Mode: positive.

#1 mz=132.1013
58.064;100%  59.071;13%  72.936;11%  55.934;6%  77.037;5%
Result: Ion C6H14NO2+, likely [M+H]+ of C6H13NO2; structure open. It comes off at 13 s.
Peak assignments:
  58.064 C3H8N+ (C3H6O2 lost)

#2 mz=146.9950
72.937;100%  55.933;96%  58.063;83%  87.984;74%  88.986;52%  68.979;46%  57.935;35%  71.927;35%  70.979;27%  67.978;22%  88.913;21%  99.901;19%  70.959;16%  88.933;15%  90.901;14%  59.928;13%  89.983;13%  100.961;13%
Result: Likely inorganic or metal-containing ion. A better scan would help confirm this. It comes off at 21 s.

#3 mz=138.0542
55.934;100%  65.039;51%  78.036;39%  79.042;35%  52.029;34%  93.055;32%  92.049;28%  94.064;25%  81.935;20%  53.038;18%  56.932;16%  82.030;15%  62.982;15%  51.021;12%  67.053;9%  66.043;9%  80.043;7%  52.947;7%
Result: Composition C7H8NO2+; not identified further. Much of the strong signal is not assigned to this ion. It comes off at 13 s.

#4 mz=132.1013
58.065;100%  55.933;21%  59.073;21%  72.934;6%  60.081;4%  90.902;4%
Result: Ion C6H14NO2+, likely [M+H]+ of C6H13NO2; structure open. Likely class: Carboxylic acids and derivatives. It comes off at 3 s.
Peak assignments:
  58.065 C3H8N+ (C3H6O2 lost)
  60.081 C3H10N+ (C3H4O2 lost)

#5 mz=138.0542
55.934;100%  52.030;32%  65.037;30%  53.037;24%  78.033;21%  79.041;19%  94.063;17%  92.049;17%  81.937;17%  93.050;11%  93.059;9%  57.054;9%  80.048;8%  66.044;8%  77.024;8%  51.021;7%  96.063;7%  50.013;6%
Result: Composition C7H8NO2+; not identified further. A better scan would help confirm this. It comes off at 4 s.

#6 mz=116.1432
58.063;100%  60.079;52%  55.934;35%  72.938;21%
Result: Ion formula probably C7H18N+. This spectrum alone may not be enough to confirm it. Much of the strong signal is not assigned to this ion. It comes off at 21 s.

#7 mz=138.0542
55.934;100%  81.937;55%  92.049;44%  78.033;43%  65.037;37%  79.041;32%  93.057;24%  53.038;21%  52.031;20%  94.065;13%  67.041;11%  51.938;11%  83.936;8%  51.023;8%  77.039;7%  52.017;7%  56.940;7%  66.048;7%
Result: Composition C7H8NO2+; not identified further. It comes off at 3 s.

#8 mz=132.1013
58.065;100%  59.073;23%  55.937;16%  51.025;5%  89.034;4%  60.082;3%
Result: Ion C6H14NO2+, likely [M+H]+ of C6H13NO2; structure open. It comes off at 16 s.
Candidates, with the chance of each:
  Alanine betaine, CC(C(=O)[O-])[N+](C)(C)C as [M+H]+ 0.15
  (2-methoxy-2-oxoethyl)-trimethylazanium, COC(=O)C[N+](C)(C)C as [M]+ 0.06
  Beta-alanine betaine, C[N+](C)(C)CCC(=O)[O-] as [M+H]+ 0.05
  (3-hydroxy-2-oxopropyl)-trimethylazanium, C[N+](C)(C)CC(=O)CO as [M]+ 0.03
  something else 0.71
Peak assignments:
  58.065 C3H8N+ (C3H6O2 lost)

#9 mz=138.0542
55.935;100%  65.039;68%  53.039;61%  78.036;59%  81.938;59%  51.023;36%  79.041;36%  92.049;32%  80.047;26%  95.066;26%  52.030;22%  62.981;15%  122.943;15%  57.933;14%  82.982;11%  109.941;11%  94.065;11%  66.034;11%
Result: Composition C7H8NO2+; not identified further. Much of the strong signal is not assigned to this ion. It comes off at 11 s.

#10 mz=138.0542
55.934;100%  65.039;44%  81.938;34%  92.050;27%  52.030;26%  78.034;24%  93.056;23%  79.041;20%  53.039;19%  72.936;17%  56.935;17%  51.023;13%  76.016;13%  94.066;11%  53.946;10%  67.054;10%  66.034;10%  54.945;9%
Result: Composition C7H8NO2+; not identified further. Likely class: Pyridines and derivatives. It comes off at 7 s.
Peak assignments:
  51.023 C4H3+ (C3H5NO2 lost)
  53.039 C4H5+ (C3H3NO2 lost)
  65.039 C5H5+ (C2H3NO2 lost)
  66.034 C4H4N+ (C3H4O2 lost)
  67.054 C5H7+ (C2HNO2 lost)
  78.034 C5H4N+ (C2H4O2 lost)
  92.050 C6H6N+ (CH2O2 lost)
  94.066 C6H8N+ (CO2 lost)

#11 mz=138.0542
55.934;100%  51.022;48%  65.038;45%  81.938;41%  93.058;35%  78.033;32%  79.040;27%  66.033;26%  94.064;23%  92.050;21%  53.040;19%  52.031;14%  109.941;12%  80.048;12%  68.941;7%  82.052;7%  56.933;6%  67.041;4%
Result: Composition C7H8NO2+; not identified further. Likely class: Pyridines and derivatives. It comes off at 6 s.
Peak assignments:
  51.022 C4H3+ (C3H5NO2 lost)
  65.038 C5H5+ (C2H3NO2 lost)
  66.033 C4H4N+ (C3H4O2 lost)
  78.033 C5H4N+ (C2H4O2 lost)
  92.050 C6H6N+ (CH2O2 lost)
  94.064 C6H8N+ (CO2 lost)

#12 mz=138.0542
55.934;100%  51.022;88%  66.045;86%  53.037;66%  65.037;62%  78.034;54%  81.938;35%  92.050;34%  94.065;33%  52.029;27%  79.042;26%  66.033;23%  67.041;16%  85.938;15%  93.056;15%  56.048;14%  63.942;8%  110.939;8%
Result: Composition C7H8NO2+; not identified further. Much of the strong signal is not assigned to this ion. It comes off at 3 s.

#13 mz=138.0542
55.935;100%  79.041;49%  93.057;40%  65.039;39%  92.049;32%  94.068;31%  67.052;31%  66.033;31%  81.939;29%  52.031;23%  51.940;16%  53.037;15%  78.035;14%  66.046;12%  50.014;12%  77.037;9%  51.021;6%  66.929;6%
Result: Composition C7H8NO2+; not identified further. Likely class: Pyridines and derivatives. It comes off at 9 s.
Peak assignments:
  51.021 C4H3+ (C3H5NO2 lost)
  53.037 C4H5+ (C3H3NO2 lost)
  65.039 C5H5+ (C2H3NO2 lost)
  66.033 C4H4N+ (C3H4O2 lost)
  78.035 C5H4N+ (C2H4O2 lost)
  92.049 C6H6N+ (CH2O2 lost)

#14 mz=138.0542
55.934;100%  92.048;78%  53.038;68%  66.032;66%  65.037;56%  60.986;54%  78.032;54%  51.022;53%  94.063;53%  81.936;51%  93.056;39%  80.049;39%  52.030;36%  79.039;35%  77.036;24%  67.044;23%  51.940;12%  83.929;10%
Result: Composition C7H8NO2+; not identified further. Likely class: Pyridines and derivatives. A better scan would help confirm this. It comes off at 9 s.
Peak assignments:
  51.022 C4H3+ (C3H5NO2 lost)
  53.038 C4H5+ (C3H3NO2 lost)
  66.032 C4H4N+ (C3H4O2 lost)
  78.032 C5H4N+ (C2H4O2 lost)
  80.049 C5H6N+ (C2H2O2 lost)
  92.048 C6H6N+ (CH2O2 lost)

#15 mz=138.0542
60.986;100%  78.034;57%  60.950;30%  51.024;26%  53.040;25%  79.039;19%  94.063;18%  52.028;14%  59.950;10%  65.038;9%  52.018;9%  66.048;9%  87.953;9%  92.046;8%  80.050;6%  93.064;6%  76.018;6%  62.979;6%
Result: Composition C7H8NO2+; not identified further. A better scan would help confirm this. Much of the strong signal is not assigned to this ion. It comes off at 20 s.

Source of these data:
Study organism: Marine sponges, algae and tunicates
Study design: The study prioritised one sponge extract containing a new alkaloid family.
Material: marine sponge n-BuOH extract
Extract: n-BuOH partition of EtOH extract
Method: UPLC-QTOF MS/MS, Agilent 6545
Study: Marine Specimens Lab
